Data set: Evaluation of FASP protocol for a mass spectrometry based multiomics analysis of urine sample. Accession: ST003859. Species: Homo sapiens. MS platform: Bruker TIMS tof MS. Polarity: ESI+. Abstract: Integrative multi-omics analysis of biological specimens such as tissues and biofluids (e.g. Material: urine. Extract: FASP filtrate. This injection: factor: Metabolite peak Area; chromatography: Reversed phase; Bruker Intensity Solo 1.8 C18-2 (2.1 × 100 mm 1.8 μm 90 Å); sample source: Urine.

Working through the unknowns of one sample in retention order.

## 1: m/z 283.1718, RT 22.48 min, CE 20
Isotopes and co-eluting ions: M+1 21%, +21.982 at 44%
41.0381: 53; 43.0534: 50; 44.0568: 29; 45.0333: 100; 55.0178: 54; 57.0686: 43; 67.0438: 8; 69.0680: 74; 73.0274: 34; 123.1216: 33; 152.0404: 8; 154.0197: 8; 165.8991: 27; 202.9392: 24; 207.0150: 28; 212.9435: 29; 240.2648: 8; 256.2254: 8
Tentative formulas, best first: C12H27O7+, score 0.31. By mass alone: 73.0274 C3H5O2+, 69.0680 C5H9+, 57.0686 C4H9+, 55.0178 C3H3O+, 45.0333 C2H5O+, 43.0534 C3H7+, 41.0381 C3H5+.

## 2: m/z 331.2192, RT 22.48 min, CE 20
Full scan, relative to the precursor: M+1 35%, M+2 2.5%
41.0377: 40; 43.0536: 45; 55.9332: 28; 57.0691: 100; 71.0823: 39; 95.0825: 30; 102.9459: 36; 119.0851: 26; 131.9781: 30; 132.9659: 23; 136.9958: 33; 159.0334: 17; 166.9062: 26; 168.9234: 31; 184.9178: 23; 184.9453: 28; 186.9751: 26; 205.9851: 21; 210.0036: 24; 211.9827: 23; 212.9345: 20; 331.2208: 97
By mass alone: 57.0691 C4H9+, 43.0536 C3H7+, 41.0377 C3H5+.

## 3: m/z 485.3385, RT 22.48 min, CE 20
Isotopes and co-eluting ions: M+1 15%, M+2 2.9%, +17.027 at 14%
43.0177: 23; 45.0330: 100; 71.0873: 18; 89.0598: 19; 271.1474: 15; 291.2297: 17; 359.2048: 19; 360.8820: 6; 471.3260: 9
By mass alone: 89.0598 C4H9O2+, 45.0330 C2H5O+, 43.0177 C2H3O+. Often a marker: 89.0598 (polyethylene glycol unit); isomers are possible.

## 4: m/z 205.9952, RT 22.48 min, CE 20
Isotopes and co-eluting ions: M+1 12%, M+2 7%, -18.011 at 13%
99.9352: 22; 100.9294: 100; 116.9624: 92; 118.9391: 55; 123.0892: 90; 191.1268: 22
Likely inorganic or metal-containing ion.

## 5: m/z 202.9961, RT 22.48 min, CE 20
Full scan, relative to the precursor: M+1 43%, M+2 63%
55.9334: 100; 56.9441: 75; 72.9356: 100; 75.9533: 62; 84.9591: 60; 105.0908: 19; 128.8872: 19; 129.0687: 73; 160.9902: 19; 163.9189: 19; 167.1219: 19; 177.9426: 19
Likely inorganic or metal-containing ion.

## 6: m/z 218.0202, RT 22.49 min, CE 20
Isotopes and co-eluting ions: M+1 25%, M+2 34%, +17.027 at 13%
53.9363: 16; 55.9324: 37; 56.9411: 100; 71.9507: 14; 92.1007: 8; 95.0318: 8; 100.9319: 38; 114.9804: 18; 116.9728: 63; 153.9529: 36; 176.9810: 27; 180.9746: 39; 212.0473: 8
Likely inorganic or metal-containing ion.

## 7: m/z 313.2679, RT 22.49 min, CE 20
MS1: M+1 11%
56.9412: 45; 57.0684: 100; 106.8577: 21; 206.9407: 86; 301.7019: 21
Tentative composition C19H37O3+. This scan alone may not settle the call. Much of the strong signal is not assigned to this ion.

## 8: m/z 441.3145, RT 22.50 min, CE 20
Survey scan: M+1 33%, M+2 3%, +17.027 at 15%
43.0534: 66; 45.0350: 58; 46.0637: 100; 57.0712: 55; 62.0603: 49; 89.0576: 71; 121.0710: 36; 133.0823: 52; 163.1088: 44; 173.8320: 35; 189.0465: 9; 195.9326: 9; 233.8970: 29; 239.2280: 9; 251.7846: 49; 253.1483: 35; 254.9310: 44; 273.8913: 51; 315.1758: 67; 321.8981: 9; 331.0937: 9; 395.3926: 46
By mass alone: 89.0576 C4H9O2+, 62.0603 C2H8NO+, 57.0712 C4H9+, 46.0637 C2H8N+, 45.0350 C2H5O+, 43.0534 C3H7+. Often a marker: 89.0576 (polyethylene glycol unit); isomers are possible.

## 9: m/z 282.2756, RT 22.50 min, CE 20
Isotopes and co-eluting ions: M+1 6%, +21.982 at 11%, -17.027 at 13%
43.0176: 15 C2H3O+; 43.0545: 16 C3H7+; 45.0332: 100 C2H5O+; 55.0530: 18 C4H7+; 55.9344: 13; 221.1563: 20; 247.2388: 15 C18H31+
Composition C18H36NO+; not identified further. This scan alone may not settle the call.

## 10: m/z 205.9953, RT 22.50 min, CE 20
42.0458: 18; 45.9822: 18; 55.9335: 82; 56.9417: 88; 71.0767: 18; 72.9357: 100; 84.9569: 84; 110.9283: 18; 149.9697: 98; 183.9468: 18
Likely inorganic or metal-containing ion.

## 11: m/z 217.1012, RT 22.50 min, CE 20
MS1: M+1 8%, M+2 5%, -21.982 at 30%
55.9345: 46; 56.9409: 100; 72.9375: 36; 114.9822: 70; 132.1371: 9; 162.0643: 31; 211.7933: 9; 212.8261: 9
Likely inorganic or metal-containing ion.

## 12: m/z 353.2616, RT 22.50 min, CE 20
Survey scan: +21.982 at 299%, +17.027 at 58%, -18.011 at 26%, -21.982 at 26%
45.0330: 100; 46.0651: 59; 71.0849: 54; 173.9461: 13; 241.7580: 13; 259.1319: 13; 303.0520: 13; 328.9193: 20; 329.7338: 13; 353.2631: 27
By mass alone: 71.0849 C5H11+, 46.0651 C2H8N+, 45.0330 C2H5O+.

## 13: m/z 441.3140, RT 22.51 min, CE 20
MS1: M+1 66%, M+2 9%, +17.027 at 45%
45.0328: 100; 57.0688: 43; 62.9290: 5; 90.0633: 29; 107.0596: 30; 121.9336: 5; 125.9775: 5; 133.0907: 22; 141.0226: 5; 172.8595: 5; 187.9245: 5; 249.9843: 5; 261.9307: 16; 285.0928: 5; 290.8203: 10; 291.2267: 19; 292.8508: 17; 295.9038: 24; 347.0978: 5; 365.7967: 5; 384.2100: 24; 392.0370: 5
By mass alone: 57.0688 C4H9+, 45.0328 C2H5O+.

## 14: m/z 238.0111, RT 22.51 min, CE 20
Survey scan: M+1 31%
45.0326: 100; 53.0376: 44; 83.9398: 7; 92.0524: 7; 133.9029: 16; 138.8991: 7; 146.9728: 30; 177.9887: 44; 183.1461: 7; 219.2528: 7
Mass differences fit C2H4O2 to 177.9887. By mass alone: 45.0326 C2H5O+.

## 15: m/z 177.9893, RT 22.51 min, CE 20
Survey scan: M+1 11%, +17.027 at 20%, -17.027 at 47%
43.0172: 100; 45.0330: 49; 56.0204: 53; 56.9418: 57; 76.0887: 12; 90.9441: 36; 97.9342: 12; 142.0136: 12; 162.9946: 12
Mass differences fit HCl to 142.0136. By mass alone: 45.0330 C2H5O+, 43.0172 C2H3O+.

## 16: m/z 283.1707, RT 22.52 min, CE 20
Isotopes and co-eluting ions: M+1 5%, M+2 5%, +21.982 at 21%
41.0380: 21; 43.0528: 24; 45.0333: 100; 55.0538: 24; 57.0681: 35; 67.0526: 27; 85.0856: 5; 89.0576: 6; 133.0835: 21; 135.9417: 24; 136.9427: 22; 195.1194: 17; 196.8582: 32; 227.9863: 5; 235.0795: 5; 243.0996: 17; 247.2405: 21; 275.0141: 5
By mass alone: 89.0576 C4H9O2+, 57.0681 C4H9+, 55.0538 C4H7+, 45.0333 C2H5O+, 43.0528 C3H7+, 41.0380 C3H5+.

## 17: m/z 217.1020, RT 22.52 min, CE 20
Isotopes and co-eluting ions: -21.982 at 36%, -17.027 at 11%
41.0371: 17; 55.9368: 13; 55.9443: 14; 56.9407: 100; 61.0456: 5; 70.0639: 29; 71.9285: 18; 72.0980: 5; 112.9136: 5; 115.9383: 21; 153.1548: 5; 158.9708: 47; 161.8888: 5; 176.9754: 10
Likely inorganic or metal-containing ion. This scan alone may not settle the call.

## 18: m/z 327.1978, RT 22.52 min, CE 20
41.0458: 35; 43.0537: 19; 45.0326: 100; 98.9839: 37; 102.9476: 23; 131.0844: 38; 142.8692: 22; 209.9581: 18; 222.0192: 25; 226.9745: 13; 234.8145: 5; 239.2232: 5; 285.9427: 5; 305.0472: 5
By mass alone: 45.0326 C2H5O+, 43.0537 C3H7+.

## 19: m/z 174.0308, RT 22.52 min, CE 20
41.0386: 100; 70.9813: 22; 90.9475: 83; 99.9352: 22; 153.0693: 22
Tentative composition C5H8N3O2S+. This scan alone may not settle the call. Much of the strong signal is not assigned to this ion.

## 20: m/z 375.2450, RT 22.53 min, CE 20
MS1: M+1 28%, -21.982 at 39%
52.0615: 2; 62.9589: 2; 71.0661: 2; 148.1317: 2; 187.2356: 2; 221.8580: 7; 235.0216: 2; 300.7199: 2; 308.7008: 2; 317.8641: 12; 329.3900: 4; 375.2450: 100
Tentative composition C21H36NaO4+. Another ion of the same compound would help confirm this.

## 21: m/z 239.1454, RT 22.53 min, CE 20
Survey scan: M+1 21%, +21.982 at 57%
43.0175: 21 C2H3O+; 45.0327: 100 C2H5O+; 46.0654: 18; 55.9956: 6; 91.9472: 15; 116.9626: 10; 164.9819: 30
Likely formula C10H22O6 ([M+H]+, ion C10H23O6+). This scan alone may not settle the call.
Possible structures for C10H22O6 [M+H]+ (probability): pentaethylene glycol, OCCOCCOCCOCCOCCO: 0.46; something else: 0.54

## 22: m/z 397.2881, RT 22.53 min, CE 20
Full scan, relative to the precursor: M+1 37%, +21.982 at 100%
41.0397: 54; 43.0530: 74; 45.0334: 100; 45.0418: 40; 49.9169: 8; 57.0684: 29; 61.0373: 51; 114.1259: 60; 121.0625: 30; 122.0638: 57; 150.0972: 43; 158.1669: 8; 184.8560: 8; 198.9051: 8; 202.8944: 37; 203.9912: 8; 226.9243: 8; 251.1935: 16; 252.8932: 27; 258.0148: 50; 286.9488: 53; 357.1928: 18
By mass alone: 114.1259 C7H16N+, 57.0684 C4H9+, 45.0334 C2H5O+, 43.0530 C3H7+, 41.0397 C3H5+.
